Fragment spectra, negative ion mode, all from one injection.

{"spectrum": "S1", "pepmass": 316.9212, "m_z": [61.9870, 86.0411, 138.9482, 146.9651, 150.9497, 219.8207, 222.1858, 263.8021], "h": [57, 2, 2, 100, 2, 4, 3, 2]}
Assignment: Likely salt cluster ion: N4O12Na3-. (p = 0.91). Retention 14.3 min. CE 30.

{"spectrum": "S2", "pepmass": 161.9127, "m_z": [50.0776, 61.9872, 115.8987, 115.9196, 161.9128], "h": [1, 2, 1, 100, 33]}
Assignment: Reads as inorganic or metal-containing ion. A better scan would help confirm this. (p = 0.78). Retention 14.3 min. CE 30.

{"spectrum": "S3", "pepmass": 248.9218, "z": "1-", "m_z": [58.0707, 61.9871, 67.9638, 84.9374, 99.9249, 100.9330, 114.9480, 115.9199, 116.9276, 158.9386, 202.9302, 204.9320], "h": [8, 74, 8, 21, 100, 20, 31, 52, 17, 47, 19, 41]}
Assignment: Reads as inorganic or metal-containing ion. (p = 0.80). Retention 14.3 min. CE 30.

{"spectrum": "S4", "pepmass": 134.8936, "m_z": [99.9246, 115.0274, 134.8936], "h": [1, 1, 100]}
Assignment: Reads as inorganic or metal-containing ion. A better scan would help confirm this. (p = 0.78). Retention 14.3 min. CE 30.

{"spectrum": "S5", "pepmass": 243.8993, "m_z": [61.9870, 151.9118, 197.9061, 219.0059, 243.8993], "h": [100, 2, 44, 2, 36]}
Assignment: Reads as inorganic or metal-containing ion. A better scan would help confirm this. (p = 0.78). Retention 14.3 min. CE 30.

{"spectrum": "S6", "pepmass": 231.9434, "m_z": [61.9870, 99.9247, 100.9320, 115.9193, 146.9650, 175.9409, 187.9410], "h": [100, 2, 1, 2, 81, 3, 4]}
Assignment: Reads as inorganic or metal-containing ion. (p = 0.80). Retention 14.3 min. CE 30.

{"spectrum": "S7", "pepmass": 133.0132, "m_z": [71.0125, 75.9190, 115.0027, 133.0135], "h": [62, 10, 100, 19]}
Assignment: Best ion formula, uncertain: C4H5O5-. (p = 0.78). Retention 14.3 min. CE 30.
Assigned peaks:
71.0125: C3H3O2- loss of CH2O3
115.0027: C4H3O4- loss of H2O
133.0135: C4H5O5- precursor

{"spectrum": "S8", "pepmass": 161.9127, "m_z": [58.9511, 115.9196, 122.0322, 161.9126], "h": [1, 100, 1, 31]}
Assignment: Reads as inorganic or metal-containing ion. A better scan would help confirm this. (p = 0.78). Retention 14.3 min. CE 30.

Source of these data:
Source: Arabidopsis thaliana
Mass spectrometer: Thermo Q Exactive HF hybrid Orbitrap
Sample: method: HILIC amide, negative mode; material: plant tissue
Data set: Arabidopsis Nit1 knockout metabolomics
Repository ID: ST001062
